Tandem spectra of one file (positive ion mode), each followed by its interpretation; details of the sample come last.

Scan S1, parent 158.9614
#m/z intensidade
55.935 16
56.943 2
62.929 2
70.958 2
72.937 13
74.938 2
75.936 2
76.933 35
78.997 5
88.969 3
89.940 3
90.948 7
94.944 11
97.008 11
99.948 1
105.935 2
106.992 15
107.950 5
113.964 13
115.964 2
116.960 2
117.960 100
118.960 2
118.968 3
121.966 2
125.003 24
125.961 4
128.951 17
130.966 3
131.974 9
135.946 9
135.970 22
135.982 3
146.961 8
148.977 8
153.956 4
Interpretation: Reads as inorganic or metal-containing ion. tR 847 s.

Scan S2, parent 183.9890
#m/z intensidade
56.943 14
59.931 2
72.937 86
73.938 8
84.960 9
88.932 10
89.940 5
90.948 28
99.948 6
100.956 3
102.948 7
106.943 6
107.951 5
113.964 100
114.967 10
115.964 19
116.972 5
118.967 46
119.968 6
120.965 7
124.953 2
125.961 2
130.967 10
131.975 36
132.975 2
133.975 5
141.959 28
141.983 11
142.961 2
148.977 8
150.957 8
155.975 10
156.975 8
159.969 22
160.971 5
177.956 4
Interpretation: Reads as inorganic or metal-containing ion. tR 859 s.

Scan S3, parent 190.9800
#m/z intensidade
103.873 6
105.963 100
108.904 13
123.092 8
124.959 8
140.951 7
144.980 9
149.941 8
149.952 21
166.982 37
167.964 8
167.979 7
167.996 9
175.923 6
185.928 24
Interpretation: Reads as inorganic or metal-containing ion. tR 854 s.

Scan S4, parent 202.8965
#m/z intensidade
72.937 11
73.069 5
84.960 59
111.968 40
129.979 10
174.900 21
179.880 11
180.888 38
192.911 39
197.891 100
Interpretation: Reads as inorganic or metal-containing ion. tR 867 s.

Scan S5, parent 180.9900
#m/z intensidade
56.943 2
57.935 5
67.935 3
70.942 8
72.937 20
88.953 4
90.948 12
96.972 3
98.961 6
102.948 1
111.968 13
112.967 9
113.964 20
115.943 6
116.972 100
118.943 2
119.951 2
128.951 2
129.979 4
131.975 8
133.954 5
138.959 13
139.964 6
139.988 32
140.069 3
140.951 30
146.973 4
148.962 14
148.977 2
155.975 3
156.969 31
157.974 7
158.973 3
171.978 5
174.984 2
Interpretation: Reads as inorganic or metal-containing ion. tR 866 s.

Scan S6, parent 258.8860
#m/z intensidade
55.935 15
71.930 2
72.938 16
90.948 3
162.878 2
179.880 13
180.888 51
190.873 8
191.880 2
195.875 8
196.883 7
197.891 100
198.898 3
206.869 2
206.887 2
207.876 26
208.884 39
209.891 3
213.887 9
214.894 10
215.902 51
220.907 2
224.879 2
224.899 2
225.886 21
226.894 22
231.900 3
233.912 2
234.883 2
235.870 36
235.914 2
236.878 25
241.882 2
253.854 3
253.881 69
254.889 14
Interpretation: Reads as inorganic or metal-containing ion. tR 853 s.

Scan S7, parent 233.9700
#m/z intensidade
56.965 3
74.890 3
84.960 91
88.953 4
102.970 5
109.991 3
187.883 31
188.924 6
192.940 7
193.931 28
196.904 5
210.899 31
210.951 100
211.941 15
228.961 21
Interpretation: Reads as inorganic or metal-containing ion. tR 847 s.

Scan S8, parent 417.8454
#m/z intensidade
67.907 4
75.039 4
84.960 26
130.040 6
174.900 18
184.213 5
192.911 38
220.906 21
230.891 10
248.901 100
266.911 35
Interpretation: Reads as inorganic or metal-containing ion. tR 853 s.

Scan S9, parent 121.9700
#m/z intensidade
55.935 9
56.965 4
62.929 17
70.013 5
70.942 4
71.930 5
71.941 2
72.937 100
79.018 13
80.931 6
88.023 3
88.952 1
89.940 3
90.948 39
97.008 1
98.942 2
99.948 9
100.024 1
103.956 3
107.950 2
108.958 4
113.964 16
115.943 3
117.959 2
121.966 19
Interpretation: Reads as inorganic or metal-containing ion. tR 843 s.

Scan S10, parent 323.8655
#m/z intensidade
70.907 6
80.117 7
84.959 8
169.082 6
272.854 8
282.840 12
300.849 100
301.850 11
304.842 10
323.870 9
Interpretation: Reads as inorganic or metal-containing ion. tR 857 s.

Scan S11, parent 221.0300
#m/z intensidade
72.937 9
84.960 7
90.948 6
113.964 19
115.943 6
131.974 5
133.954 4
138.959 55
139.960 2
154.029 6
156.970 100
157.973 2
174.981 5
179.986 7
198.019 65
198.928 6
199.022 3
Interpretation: Reads as inorganic or metal-containing ion. tR 848 s.

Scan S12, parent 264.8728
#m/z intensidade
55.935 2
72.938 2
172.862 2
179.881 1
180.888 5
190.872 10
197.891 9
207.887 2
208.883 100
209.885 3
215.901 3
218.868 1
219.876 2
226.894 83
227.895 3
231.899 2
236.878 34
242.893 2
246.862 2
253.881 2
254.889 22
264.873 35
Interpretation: Reads as inorganic or metal-containing ion. tR 866 s.

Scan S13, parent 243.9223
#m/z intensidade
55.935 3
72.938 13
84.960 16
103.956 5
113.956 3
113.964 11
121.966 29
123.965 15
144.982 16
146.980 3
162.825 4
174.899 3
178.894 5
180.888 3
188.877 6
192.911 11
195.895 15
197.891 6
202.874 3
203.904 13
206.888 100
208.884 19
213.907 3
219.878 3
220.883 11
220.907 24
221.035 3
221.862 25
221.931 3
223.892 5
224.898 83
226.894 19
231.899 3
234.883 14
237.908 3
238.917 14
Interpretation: Reads as inorganic or metal-containing ion. tR 869 s.

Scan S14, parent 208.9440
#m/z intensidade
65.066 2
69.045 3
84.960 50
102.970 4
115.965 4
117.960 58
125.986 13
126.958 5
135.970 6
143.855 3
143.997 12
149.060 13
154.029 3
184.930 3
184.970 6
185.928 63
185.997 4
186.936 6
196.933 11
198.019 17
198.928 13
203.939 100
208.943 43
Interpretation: Reads as inorganic or metal-containing ion. tR 859 s.

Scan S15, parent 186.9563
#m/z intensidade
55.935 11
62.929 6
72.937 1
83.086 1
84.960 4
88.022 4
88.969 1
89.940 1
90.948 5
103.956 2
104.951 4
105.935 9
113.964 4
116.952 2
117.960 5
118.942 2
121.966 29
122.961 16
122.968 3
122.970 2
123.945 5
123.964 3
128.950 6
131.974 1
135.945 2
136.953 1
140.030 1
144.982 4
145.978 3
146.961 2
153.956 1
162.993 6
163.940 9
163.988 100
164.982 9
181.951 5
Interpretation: Reads as inorganic or metal-containing ion. tR 851 s.

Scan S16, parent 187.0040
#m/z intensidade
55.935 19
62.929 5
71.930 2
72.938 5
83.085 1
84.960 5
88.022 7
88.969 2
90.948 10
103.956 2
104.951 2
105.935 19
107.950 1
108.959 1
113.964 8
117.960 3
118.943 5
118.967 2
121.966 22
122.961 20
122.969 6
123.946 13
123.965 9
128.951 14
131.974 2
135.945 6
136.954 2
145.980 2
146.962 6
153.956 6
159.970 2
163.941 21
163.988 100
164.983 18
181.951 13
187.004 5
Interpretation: Reads as inorganic or metal-containing ion. tR 856 s.

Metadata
Instrument: Q Exactive
Study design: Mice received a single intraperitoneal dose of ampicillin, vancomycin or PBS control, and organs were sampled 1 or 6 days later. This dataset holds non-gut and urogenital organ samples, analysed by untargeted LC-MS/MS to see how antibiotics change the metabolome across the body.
Run type: blank
Data set: ABX 3D Mouse Plates 22-28
Keywords: 3DMouse
Accession: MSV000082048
